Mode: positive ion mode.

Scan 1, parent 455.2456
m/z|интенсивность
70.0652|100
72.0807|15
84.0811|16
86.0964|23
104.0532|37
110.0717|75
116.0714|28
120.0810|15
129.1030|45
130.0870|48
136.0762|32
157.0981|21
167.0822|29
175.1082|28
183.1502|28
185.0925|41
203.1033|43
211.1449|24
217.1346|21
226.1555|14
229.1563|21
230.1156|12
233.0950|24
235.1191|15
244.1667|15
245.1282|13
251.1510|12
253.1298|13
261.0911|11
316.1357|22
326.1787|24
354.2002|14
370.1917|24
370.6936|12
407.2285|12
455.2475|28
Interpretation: By mass alone: 167.0822 C8H11N2O2+, 136.0762 C8H10NO+, 86.0964 C5H12N+, 84.0811 C5H10N+, 72.0807 C4H10N+, 70.0652 C4H8N+. Possible markers: 136.0762 (tyrosine immonium), 86.0964 (leucine or isoleucine immonium), 84.0811 (lysine or pipecolate immonium). No confident formula. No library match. Observed at 293 s.

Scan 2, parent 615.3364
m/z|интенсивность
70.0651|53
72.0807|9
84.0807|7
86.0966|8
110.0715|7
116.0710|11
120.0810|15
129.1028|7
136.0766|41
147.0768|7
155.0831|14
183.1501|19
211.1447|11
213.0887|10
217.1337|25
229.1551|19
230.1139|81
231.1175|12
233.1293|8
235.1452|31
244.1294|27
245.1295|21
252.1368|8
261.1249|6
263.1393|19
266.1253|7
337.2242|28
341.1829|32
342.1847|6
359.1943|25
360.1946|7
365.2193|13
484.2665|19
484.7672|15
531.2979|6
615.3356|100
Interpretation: By mass alone: 147.0768 C5H11N2O3+, 129.1028 C6H13N2O+, 116.0710 C5H10NO2+, 110.0715 C5H8N3+, 86.0966 C5H12N+, 84.0807 C5H10N+, 72.0807 C4H10N+, 70.0651 C4H8N+. Possible markers: 70.0651 (proline immonium). No confident formula. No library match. Observed at 322 s.

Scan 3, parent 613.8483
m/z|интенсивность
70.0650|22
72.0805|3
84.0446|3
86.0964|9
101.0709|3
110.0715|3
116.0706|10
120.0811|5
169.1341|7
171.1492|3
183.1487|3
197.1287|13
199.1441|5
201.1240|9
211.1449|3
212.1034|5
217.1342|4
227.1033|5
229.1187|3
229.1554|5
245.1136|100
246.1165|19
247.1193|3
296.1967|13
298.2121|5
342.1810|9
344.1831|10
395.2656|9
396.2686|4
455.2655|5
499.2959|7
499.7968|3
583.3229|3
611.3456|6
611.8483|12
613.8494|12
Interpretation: By mass alone: 169.1341 C9H17N2O+, 116.0706 C5H10NO2+, 86.0964 C5H12N+, 70.0650 C4H8N+. Possible markers: 70.0650 (proline immonium). No confident formula. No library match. Observed at 408 s.

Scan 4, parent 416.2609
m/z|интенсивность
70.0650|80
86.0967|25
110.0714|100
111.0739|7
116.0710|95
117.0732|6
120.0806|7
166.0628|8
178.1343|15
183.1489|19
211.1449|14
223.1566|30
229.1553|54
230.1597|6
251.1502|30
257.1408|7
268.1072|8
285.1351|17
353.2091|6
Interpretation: By mass alone: 116.0710 C5H10NO2+, 110.0714 C5H8N3+, 86.0967 C5H12N+, 70.0650 C4H8N+. Possible markers: 110.0714 (histidine immonium), 86.0967 (leucine or isoleucine immonium), 70.0650 (proline immonium). No confident formula. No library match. Observed at 413 s.

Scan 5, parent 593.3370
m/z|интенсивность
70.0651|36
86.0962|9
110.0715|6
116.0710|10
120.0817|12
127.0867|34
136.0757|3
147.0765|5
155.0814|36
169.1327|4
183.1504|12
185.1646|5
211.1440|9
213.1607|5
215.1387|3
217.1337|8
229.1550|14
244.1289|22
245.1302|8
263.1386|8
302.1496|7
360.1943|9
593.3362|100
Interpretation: By mass alone: 155.0814 C7H11N2O2+, 147.0765 C5H11N2O3+, 136.0757 C8H10NO+, 127.0867 C6H11N2O+, 116.0710 C5H10NO2+, 110.0715 C5H8N3+, 86.0962 C5H12N+, 70.0651 C4H8N+. Possible markers: 110.0715 (histidine immonium), 86.0962 (leucine or isoleucine immonium), 70.0651 (proline immonium). No confident formula. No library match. Observed at 431 s.

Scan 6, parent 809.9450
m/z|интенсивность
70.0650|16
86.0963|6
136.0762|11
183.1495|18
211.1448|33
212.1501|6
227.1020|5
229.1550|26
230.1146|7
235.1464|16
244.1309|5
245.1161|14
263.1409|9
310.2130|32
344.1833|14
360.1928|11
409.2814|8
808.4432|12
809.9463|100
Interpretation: By mass alone: 136.0762 C8H10NO+, 86.0963 C5H12N+, 70.0650 C4H8N+. Possible markers: 136.0762 (tyrosine immonium), 86.0963 (leucine or isoleucine immonium), 70.0650 (proline immonium). No confident formula. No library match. Observed at 488 s.

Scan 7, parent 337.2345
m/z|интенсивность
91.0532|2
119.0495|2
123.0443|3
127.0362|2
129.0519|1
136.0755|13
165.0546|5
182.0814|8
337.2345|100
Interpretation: By mass alone: 136.0755 C8H10NO+, 123.0443 C7H7O2+. Possible markers: 136.0755 (tyrosine immonium). No confident formula. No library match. Observed at 588 s.

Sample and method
Mass spectrometer: impact
Preparation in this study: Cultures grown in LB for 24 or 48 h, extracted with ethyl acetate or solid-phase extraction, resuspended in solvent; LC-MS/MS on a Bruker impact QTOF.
Run details: run type: medium control; extract: solid-phase extraction; time: 24 h; treatment: untreated control; medium: LB
Title: Burkholderia trimethoprim LB
